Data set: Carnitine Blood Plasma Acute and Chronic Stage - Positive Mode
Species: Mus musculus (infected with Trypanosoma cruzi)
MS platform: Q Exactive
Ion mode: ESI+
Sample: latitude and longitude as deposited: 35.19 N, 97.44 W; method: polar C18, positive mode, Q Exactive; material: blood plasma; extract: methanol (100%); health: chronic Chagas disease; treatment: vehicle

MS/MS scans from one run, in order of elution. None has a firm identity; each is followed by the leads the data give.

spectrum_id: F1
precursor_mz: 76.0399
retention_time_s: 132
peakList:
- [58.0295, 31, "C2H4NO+ (loss of H2O)"]
- [58.0659, 13]
- [71.0432, 1]
- [76.0399, 100, "C2H6NO2+ (precursor)"]
Assignment: Best ion formula, uncertain: C2H6NO2+.
Candidates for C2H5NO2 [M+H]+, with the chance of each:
Glycine, NCC(=O)O: 0.10
2-hydroxyacetamide, NC(=O)CO: 0.04
something else: 0.86

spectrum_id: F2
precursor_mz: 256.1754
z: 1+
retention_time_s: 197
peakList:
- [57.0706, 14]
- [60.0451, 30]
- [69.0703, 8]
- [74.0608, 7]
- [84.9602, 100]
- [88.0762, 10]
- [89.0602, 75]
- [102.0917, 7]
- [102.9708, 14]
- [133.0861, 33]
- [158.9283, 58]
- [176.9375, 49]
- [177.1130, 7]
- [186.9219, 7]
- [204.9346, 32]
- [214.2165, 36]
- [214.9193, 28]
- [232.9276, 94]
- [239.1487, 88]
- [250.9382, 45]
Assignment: Ion formula C10H26NO6+; adduct and structure open.

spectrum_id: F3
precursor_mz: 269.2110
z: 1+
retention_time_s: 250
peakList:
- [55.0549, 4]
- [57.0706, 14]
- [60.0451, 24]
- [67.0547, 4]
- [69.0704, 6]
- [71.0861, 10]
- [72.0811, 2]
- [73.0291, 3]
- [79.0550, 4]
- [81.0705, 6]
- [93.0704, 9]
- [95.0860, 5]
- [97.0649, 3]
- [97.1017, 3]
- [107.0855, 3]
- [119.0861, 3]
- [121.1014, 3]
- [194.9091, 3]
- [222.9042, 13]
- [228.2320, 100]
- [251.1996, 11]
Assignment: Best ion formula, uncertain: C16H29O3+. Much of the strong signal is not assigned to this ion.

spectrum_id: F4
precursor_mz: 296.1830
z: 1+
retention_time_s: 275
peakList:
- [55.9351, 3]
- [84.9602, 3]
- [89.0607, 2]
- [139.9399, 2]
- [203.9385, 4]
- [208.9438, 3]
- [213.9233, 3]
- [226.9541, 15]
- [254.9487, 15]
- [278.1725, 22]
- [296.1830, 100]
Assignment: Neutral losses: H2O to 278.1725. Low-mass fragments fit 89.0607 C4H9O2+.

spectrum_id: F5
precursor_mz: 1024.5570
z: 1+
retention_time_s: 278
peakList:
- [71.0691, 8]
- [72.0814, 24, "C4H10N+"]
- [74.0606, 9, "C3H8NO+"]
- [82.0655, 3]
- [83.0609, 15, "C4H7N2+"]
- [84.0449, 49, "C4H6NO+"]
- [84.0813, 87, "C5H10N+"]
- [85.0289, 2]
- [85.0846, 3]
- [86.0969, 56, "C5H12N+"]
- [88.0399, 8, "C3H6NO2+"]
- [91.0546, 23, "C7H7+"]
- [93.0451, 6, "C5H5N2+"]
- [93.0704, 3]
- [95.0494, 8, "C6H7O+"]
- [95.0608, 2]
- [96.0813, 3]
- [98.0605, 3]
- [101.0713, 3]
- [102.0552, 8, "C4H8NO2+"]
- [103.0546, 22, "C8H7+"]
- [110.0715, 51, "C5H8N3+"]
- [111.0917, 2]
- [112.0874, 6, "C5H10N3+"]
- [115.0867, 5, "C5H11N2O+"]
- [119.0490, 3]
- [120.0810, 100, "C8H10N+"]
- [121.0843, 6]
- [125.0709, 2]
- [129.1024, 37, "C6H13N2O+"]
- [136.0758, 27, "C8H10NO+"]
- [183.1122, 2]
- [183.1487, 3]
- [191.1182, 3]
- [226.1202, 2]
- [580.6915, 2]
Assignment: Best ion formula, uncertain: C48H74N13O12+.

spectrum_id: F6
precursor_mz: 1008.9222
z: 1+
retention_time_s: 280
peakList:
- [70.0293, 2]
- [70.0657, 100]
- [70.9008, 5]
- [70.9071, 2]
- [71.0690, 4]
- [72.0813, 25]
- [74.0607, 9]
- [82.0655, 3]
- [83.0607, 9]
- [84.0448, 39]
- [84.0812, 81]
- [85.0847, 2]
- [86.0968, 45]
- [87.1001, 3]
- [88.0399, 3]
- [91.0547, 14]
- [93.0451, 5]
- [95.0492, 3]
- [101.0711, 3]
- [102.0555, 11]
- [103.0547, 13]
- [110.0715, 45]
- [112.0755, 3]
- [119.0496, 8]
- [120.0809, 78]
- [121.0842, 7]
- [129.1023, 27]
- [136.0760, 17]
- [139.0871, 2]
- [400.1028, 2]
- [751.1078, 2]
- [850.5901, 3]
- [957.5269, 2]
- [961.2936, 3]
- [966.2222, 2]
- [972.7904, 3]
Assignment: Low-mass fragments fit 136.0760 C8H10NO+, 120.0809 C8H10N+, 110.0715 C5H8N3+, 103.0547 C8H7+, 102.0555 C4H8NO2+, 91.0547 C7H7+, 86.0968 C5H12N+, 84.0812 C5H10N+, 84.0448 C4H6NO+, 83.0607 C4H7N2+, 74.0607 C3H8NO+, 72.0813 C4H10N+, 70.0657 C4H8N+. Often a marker: 136.0760 (tyrosine immonium), 120.0809 (phenylalanine immonium), 110.0715 (histidine immonium); isomers are possible.

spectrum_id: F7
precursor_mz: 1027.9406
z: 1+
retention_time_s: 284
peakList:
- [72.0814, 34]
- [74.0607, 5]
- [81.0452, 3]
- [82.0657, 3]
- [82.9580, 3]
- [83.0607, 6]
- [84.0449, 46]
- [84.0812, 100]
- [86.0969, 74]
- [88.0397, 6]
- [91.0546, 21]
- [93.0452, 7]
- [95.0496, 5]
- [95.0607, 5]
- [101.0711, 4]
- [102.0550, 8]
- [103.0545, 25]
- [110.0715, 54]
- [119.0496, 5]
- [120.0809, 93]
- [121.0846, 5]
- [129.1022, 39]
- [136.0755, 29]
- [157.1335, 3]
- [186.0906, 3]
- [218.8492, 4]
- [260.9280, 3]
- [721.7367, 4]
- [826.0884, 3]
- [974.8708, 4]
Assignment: Low-mass fragments fit 120.0809 C8H10N+, 110.0715 C5H8N3+, 103.0545 C8H7+, 102.0550 C4H8NO2+, 95.0607 C5H7N2+, 93.0452 C5H5N2+, 91.0546 C7H7+, 88.0397 C3H6NO2+, 86.0969 C5H12N+, 84.0812 C5H10N+, 84.0449 C4H6NO+, 83.0607 C4H7N2+, 72.0814 C4H10N+. Often a marker: 120.0809 (phenylalanine immonium), 110.0715 (histidine immonium), 91.0546 (benzyl or tropylium); isomers are possible.

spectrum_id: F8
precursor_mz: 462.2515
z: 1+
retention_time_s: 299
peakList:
- [55.0550, 20, "C4H7+"]
- [67.0548, 23, "C5H7+"]
- [69.0704, 11, "C5H9+"]
- [79.0549, 36, "C6H7+"]
- [81.0704, 36, "C6H9+"]
- [93.0704, 50, "C7H9+"]
- [95.0858, 31, "C7H11+"]
- [105.0701, 25, "C8H9+"]
- [107.0859, 46, "C8H11+"]
- [119.0861, 17, "C9H11+"]
- [121.1014, 33, "C9H13+"]
- [126.0220, 100, "C2H8NO3S+"]
- [131.0852, 22, "C10H11+"]
- [133.1018, 8, "C10H13+"]
- [143.0853, 10, "C11H11+"]
- [145.1010, 23, "C11H13+"]
- [147.1166, 9, "C11H15+"]
- [157.1014, 11, "C12H13+"]
- [159.1159, 10]
- [163.1486, 31, "C12H19+"]
- [185.1326, 8, "C14H17+"]
- [187.1484, 9, "C14H19+"]
- [199.1479, 24, "C15H19+"]
- [208.0635, 20, "C7H14NO4S+"]
- [209.1162, 19]
- [209.1331, 25, "C16H17+"]
- [211.1477, 11]
- [213.1628, 8]
- [227.1429, 28, "C16H19O+"]
- [227.1786, 8]
- [283.1724, 32, "C16H27O2S+ (loss of C6H13NO5)"]
- [319.2408, 25]
- [337.2519, 77]
- [378.2081, 19]
- [426.2294, 10]
- [444.2412, 52, "C22H38NO6S+ (loss of H2O)"]
Assignment: Best ion formula, uncertain: C22H40NO7S+.

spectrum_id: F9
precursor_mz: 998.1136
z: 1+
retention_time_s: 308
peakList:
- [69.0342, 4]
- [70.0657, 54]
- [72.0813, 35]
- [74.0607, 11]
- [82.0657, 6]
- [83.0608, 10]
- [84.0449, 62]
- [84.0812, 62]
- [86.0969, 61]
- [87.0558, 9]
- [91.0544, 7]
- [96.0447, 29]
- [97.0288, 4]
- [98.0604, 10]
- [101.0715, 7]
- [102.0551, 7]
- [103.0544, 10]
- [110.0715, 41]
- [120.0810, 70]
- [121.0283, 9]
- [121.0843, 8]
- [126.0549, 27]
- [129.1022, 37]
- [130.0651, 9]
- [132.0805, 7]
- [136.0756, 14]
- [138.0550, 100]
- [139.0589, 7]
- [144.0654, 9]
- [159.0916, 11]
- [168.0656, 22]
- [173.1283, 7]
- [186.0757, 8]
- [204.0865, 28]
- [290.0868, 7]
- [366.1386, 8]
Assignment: Low-mass fragments fit 159.0916 C10H11N2+, 144.0654 C6H10NO3+, 132.0805 C9H10N+, 130.0651 C9H8N+, 120.0810 C8H10N+, 110.0715 C5H8N3+, 103.0544 C8H7+, 102.0551 C4H8NO2+, 101.0715 C4H9N2O+, 98.0604 C5H8NO+, 96.0447 C5H6NO+, 91.0544 C7H7+, 87.0558 C3H7N2O+, 86.0969 C5H12N+, 84.0812 C5H10N+, 84.0449 C4H6NO+, 83.0608 C4H7N2+, 82.0657 C5H8N+, 74.0607 C3H8NO+, 72.0813 C4H10N+, 70.0657 C4H8N+. Often a marker: 120.0810 (phenylalanine immonium), 110.0715 (histidine immonium), 86.0969 (leucine or isoleucine immonium); isomers are possible.

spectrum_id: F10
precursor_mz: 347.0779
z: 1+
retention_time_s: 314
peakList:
- [57.0705, 3, "C4H9+"]
- [100.9767, 3]
- [151.0972, 3]
- [191.0661, 4, "C7H10N3NaO2+•"]
- [347.0780, 100, "C13H16N4NaO4S+ (precursor)"]
Assignment: Ion C13H16N4NaO4S+, likely [M+Na]+ of C13H16N4O4S; structure open. This ion alone may not settle the call.

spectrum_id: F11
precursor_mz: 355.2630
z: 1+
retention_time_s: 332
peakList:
- [55.0550, 5, "C4H7+"]
- [67.0548, 6, "C5H7+"]
- [79.0547, 4, "C6H7+"]
- [81.0704, 10, "C6H9+"]
- [85.0289, 38, "C4H5O2+"]
- [86.0322, 15]
- [87.0329, 9]
- [91.0546, 5, "C7H7+"]
- [93.0703, 9, "C7H9+"]
- [95.0860, 11, "C7H11+"]
- [105.0703, 14, "C8H9+"]
- [107.0858, 12, "C8H11+"]
- [109.1014, 5, "C8H13+"]
- [119.0857, 13, "C9H11+"]
- [121.1014, 5, "C9H13+"]
- [131.0857, 7, "C10H11+"]
- [133.1012, 10, "C10H13+"]
- [135.1169, 4, "C10H15+"]
- [143.0857, 4, "C11H11+"]
- [145.1012, 13, "C11H13+"]
- [147.1168, 9, "C11H15+"]
- [157.1010, 7, "C12H13+ (loss of C12H22O2)"]
- [159.1168, 12, "C12H15+ (loss of C12H20O2)"]
- [161.1325, 4, "C12H17+ (loss of C12H18O2)"]
- [171.1171, 6, "C13H15+ (loss of C11H20O2)"]
- [173.1325, 4, "C13H17+ (loss of C11H18O2)"]
- [183.1173, 3, "C14H15+ (loss of C10H20O2)"]
- [185.1326, 7, "C14H17+ (loss of C10H18O2)"]
- [199.1481, 8, "C15H19+ (loss of C9H16O2)"]
- [213.1638, 10, "C16H21+ (loss of C8H14O2)"]
- [227.1790, 5, "C17H23+ (loss of C7H12O2)"]
- [239.1790, 6, "C18H23+ (loss of C6H12O2)"]
- [245.1532, 5, "C16H21O2+ (loss of C8H14)"]
- [319.2418, 4, "C24H31+ (loss of 2 H2O)"]
- [337.2520, 4, "C24H33O+ (loss of H2O)"]
- [355.2627, 100, "C24H35O2+ (precursor)"]
Assignment: Ion C24H35O2+, likely [M+H-2H2O]+ of C24H38O4; structure open.
Candidates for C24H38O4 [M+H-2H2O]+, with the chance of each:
Apocholic acid, CC(CCC(=O)O)C1CCC2=C3CCC4CC(O)CCC4(C)C3CC(O)C21C: 0.44
7alpha,12alpha-Dihydroxy-5beta-chol-3-en-24-oic Acid, CC(CCC(=O)O)C1CCC2C3C(O)CC4C=CCCC4(C)C3CC(O)C12C: 0.06
something else: 0.50

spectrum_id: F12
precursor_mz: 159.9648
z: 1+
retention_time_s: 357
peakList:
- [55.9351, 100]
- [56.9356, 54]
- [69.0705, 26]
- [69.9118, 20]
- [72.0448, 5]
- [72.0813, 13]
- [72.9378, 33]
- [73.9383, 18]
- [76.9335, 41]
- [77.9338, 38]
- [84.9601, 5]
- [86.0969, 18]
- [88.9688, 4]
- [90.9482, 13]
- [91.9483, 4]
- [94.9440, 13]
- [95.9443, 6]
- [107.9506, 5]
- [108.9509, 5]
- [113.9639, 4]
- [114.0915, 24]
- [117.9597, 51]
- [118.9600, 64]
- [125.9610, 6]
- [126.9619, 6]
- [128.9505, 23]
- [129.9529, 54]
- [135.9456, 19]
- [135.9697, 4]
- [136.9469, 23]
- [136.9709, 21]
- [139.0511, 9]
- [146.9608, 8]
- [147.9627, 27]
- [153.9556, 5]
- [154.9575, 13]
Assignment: Reads as inorganic or metal-containing ion.

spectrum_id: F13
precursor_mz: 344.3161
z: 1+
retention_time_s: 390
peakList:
- [57.0706, 17, "C4H9+"]
- [69.0705, 5, "C5H9+"]
- [70.0657, 27, "C4H8N+"]
- [70.1000, 8]
- [70.1040, 12]
- [71.0861, 6, "C5H11+"]
- [81.0705, 8, "C6H9+"]
- [88.0761, 100, "C4H10NO+"]
- [89.0602, 14]
- [95.0861, 8, "C7H11+"]
- [104.1073, 3]
- [106.0864, 34, "C4H12NO2+"]
- [135.1339, 3]
- [241.2345, 4]
- [270.9712, 3]
- [283.2619, 37]
- [327.2003, 7]
- [344.3151, 78, "C20H42NO3+ (precursor)"]
Assignment: Tentatively N,N-bis(2-hydroxyethyl)hexadecanamide, CCCCCCCCCCCCCCCC(=O)N(CCO)CCO or a related isomer (C20H41NO3, [M+H]+).
Candidates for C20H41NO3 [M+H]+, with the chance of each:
N,N-bis(2-hydroxyethyl)hexadecanamide, CCCCCCCCCCCCCCCC(=O)N(CCO)CCO: 0.62
2-(2-hydroxyethylamino)ethyl hexadecanoate, CCCCCCCCCCCCCCCC(=O)OCCNCCO (in silico): 0.04
something else: 0.34

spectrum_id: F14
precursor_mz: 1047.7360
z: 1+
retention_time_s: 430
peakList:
- [86.0969, 46, "C5H12N+"]
- [98.9845, 4]
- [104.1073, 92, "C5H14NO+"]
- [124.9999, 27, "C2H6O4P+"]
- [163.0155, 1]
- [184.0733, 100, "C5H15NO4P+"]
- [341.3038, 2]
- [506.3598, 9, "C26H53NO6P+"]
- [524.3707, 100]
- [538.3870, 2]
- [627.4688, 2]
- [1047.7341, 12, "C52H109N2O14P2+ (precursor)"]
Assignment: Ion formula C52H109N2O14P2+; adduct and structure open.

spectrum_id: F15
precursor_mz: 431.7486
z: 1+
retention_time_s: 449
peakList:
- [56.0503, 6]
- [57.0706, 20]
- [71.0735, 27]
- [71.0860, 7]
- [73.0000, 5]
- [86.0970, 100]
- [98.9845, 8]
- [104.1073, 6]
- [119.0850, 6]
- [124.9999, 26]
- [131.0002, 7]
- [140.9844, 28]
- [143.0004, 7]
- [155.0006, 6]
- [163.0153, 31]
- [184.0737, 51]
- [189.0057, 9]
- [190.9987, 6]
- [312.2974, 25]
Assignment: Low-mass fragments fit 104.1073 C5H14NO+, 86.0970 C5H12N+, 71.0860 C5H11+, 57.0706 C4H9+, 56.0503 C3H6N+.

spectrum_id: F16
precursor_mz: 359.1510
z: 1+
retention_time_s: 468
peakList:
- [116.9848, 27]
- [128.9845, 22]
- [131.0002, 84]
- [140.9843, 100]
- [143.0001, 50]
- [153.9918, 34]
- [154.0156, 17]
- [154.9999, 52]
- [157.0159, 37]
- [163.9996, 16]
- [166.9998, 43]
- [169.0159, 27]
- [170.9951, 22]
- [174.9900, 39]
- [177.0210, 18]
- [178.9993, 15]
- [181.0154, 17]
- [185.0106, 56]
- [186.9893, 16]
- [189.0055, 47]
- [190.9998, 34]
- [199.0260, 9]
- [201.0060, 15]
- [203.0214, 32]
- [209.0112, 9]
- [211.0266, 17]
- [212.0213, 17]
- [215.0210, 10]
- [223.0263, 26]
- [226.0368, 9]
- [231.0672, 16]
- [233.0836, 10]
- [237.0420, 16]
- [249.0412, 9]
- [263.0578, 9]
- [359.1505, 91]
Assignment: Reads as metal adduct ion.
